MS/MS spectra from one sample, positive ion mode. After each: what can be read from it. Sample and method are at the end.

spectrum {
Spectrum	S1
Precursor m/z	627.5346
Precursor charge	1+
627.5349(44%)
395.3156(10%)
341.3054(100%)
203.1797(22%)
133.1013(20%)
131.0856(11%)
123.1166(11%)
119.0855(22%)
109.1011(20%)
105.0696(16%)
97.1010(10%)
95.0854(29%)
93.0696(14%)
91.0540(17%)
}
Tentative composition C41H71O4+. Observed at 1037 s.
Assigned peaks: 91.0540: C7H7+; 93.0696: C7H9+; 95.0854: C7H11+; 97.1010: C7H13+; 105.0696: C8H9+; 109.1011: C8H13+; 119.0855: C9H11+; 123.1166: C9H15+; 131.0856: C10H11+; 133.1013: C10H13+; 203.1797: C15H23+; 341.3054: C21H41O3+; 395.3156: C24H43O4+; 627.5349: C41H71O4+ (precursor)

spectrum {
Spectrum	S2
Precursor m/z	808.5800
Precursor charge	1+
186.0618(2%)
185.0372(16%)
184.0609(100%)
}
Tentatively the lipid PC 38:6 (C46H80NO8P, [M+H]+). What was isolated is the M+2 isotope of that ion. Confidence 0.50. Observed at 1042 s.

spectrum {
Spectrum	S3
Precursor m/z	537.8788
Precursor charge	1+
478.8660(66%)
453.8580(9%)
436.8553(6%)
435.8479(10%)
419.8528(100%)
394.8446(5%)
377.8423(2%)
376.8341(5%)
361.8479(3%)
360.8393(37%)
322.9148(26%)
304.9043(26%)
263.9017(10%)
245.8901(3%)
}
Reads as inorganic or metal-containing ion. Confidence 0.80. Observed at 1052 s.

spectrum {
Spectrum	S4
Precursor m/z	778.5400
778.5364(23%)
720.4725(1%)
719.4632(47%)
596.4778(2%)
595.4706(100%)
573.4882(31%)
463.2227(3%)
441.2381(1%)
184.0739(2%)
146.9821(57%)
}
Tentative composition C42H78NNaO8P+. Class: Glycerophospholipids. Confidence 0.51. Observed at 1058 s.
Assigned peaks: 146.9821: C2H5NaO4P+; 719.4632: C39H69NaO8P+ (C3H9N lost); 778.5364: C42H78NNaO8P+ (precursor)

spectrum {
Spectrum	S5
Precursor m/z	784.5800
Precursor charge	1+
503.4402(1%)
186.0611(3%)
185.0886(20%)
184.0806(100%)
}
Tentative composition C44H83NO8P+. A better scan would help confirm this. Observed at 1067 s.

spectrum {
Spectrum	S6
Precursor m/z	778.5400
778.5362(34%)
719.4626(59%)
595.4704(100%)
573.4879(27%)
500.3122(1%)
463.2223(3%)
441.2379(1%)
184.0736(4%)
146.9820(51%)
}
Tentative composition C42H78NNaO8P+. Class: Glycerophospholipids. Confidence 0.51. Observed at 1068 s.
Assigned peaks: 146.9820: C2H5NaO4P+; 719.4626: C39H69NaO8P+ (C3H9N lost); 778.5362: C42H78NNaO8P+ (precursor)

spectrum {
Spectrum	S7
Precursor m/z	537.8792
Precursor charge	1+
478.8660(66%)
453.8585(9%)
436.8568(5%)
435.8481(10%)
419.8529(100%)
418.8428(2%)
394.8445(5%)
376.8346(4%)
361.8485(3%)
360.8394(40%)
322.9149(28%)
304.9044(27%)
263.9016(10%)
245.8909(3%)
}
Reads as inorganic or metal-containing ion. Confidence 0.80. Observed at 1073 s.

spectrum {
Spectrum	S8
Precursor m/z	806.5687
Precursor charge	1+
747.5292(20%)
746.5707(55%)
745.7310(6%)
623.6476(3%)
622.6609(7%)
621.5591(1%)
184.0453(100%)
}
Tentative composition C46H81NO8P+. A better scan would help confirm this. Observed at 1077 s.

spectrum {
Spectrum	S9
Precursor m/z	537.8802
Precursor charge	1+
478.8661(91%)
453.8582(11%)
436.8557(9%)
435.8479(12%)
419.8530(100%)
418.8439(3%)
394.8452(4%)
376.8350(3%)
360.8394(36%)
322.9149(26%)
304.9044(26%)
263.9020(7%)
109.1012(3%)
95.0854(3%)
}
Reads as inorganic or metal-containing ion. Confidence 0.80. Observed at 1085 s.

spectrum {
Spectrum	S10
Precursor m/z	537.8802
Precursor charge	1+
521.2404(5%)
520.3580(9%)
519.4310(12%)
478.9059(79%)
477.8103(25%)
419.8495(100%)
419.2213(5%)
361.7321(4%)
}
Reads as inorganic or metal-containing ion. A better scan would help confirm this. Confidence 0.78. Observed at 1085 s.

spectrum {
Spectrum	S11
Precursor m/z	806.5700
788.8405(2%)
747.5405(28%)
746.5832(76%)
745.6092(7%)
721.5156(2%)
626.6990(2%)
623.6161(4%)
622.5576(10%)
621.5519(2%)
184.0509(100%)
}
Tentative composition C46H81NO8P+. Observed at 1090 s.

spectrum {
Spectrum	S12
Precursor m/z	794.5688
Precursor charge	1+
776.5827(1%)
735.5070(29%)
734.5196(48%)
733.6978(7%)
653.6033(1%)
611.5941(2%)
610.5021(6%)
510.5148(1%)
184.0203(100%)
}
Tentative composition C45H81NO8P+. A better scan would help confirm this. Observed at 1093 s.

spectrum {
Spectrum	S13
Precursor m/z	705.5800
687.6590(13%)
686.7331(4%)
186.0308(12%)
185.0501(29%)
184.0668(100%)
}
Tentative composition C40H82O7P+. A better scan would help confirm this. Much of the strong signal is not assigned to this ion. Observed at 1095 s.

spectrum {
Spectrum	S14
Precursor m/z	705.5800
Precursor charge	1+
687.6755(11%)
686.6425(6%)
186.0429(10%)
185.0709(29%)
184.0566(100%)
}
Tentative composition C40H82O7P+. A better scan would help confirm this. Observed at 1103 s.

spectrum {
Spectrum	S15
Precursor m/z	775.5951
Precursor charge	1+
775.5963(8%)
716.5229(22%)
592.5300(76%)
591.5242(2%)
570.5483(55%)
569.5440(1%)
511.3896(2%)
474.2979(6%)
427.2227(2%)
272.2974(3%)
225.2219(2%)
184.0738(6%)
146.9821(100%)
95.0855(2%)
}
Tentative composition C42H84N2O8P+. A better scan would help confirm this. Confidence 0.75. Observed at 1167 s.
Assigned peaks: 184.0738: C5H15NO4P+; 474.2979: C24H45NO6P+; 592.5300: C37H70NO4+ (C5H14NO4P lost); 716.5229: C39H75NO8P+ (C3H9N lost); 775.5963: C42H84N2O8P+ (precursor)

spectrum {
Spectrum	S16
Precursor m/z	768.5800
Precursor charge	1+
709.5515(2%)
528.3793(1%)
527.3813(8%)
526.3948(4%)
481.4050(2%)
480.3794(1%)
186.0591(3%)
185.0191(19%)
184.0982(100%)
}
Tentative composition C44H81NO7P+. What was isolated is the M+2 isotope of that ion. Observed at 1184 s.

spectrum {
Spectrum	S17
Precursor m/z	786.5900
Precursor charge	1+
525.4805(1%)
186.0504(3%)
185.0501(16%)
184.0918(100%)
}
Tentative composition C44H83NO8P+. What was isolated is the M+2 isotope of that ion. Observed at 1205 s.

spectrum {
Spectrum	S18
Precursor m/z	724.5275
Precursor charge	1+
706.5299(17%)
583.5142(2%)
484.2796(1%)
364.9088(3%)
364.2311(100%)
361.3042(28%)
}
Tentative composition C41H75NO7P+. Class: Glycerophospholipids. A better scan would help confirm this. Confidence 0.82. Observed at 1216 s.

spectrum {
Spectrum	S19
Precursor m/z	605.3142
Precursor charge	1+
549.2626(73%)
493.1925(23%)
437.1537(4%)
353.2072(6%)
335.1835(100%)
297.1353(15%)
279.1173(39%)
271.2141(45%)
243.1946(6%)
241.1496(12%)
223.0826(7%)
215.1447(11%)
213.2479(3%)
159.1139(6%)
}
Ion formula C33H51O6P2+; adduct and structure open. A better scan would help confirm this. Observed at 1226 s.

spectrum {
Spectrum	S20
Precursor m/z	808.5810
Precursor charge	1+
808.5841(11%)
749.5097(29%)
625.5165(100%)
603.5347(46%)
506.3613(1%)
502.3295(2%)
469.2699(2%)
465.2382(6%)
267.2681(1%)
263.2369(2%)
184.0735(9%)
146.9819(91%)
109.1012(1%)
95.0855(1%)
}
Ion C44H84NNaO8P+, likely [M+Na]+ of C44H84NO8P; structure open. Confidence 0.70. Observed at 1266 s.
Assigned peaks: 146.9819: C2H5NaO4P+; 465.2382: C23H39NaO6P+; 749.5097: C41H75NaO8P+ (C3H9N lost); 808.5841: C44H84NNaO8P+ (precursor)

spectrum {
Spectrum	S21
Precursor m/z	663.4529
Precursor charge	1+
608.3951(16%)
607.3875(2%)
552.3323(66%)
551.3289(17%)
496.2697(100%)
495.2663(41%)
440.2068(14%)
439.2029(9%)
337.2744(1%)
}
[M+H]+ of C42H63O4P, probably Tris(2,4-di-tert-butylphenyl)phosphate, CC(C)(C)c1ccc(OP(=O)(Oc2ccc(C(C)(C)C)cc2C(C)(C)C)Oc2ccc(C(C)(C)C)cc2C(C)(C)C)c(C(C)(C)C)c1. Observed at 1272 s.

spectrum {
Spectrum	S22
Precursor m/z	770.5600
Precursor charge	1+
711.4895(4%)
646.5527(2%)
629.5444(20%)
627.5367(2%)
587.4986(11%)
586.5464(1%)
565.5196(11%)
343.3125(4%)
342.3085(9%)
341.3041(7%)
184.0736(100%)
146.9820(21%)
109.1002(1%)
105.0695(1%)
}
Tentative composition C43H79NO8P+. What was isolated is the M+2 isotope of that ion. Confidence 0.52. Observed at 1277 s.

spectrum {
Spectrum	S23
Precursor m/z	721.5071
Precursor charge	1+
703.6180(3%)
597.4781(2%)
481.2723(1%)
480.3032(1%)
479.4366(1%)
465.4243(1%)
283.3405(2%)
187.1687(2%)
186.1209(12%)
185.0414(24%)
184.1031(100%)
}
Tentative composition C38H73O12+. A better scan would help confirm this. Much of the strong signal is not assigned to this ion. Observed at 1281 s.

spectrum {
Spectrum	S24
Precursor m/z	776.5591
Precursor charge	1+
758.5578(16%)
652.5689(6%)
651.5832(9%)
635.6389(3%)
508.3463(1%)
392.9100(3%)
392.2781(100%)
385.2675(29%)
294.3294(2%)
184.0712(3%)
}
Likely the lipid PE O-40:7 (C45H78NO7P, [M+H]+). A better scan would help confirm this. Confidence 0.84. Observed at 1293 s.
Assigned peaks: 392.2781: C23H38NO4+; 652.5689: C43H74NO3+ (C2H5O4P lost)

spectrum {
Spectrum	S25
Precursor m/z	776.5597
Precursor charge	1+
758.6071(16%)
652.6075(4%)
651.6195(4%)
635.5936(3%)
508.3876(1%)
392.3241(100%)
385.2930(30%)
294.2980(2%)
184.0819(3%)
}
Tentative composition C45H79NO7P+. A better scan would help confirm this. Observed at 1301 s.

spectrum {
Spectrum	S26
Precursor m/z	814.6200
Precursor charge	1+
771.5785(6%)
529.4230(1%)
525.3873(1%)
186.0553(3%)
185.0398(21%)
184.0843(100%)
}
Tentative composition C46H87NO8P+. What was isolated is the M+2 isotope of that ion. Observed at 1302 s.

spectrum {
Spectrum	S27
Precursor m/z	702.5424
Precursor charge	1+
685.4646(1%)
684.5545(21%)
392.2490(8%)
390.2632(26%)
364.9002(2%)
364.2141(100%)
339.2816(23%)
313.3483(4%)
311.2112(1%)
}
Tentative composition C39H77NO7P+. A better scan would help confirm this. Observed at 1311 s.

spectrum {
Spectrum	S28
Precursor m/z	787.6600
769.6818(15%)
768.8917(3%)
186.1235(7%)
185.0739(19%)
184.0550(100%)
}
Tentative composition C45H90N2O6P+. What was isolated is the M+2 isotope of that ion. Observed at 1336 s.

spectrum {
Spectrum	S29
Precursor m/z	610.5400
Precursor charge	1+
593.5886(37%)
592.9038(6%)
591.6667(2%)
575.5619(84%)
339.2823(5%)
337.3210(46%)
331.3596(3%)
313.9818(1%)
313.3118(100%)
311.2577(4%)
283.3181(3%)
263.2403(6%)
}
Ion formula C37H72NO5+; adduct and structure open. A better scan would help confirm this. Observed at 1346 s.

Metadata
Organism: Homo sapiens
Mass spectrometer: LTQ Velos ETD
Sample metadata: method: LC-MS/MS lipidomics, positive mode; clinical group: undiagnosed disease network participant (proband or relative); material: blood plasma
Project: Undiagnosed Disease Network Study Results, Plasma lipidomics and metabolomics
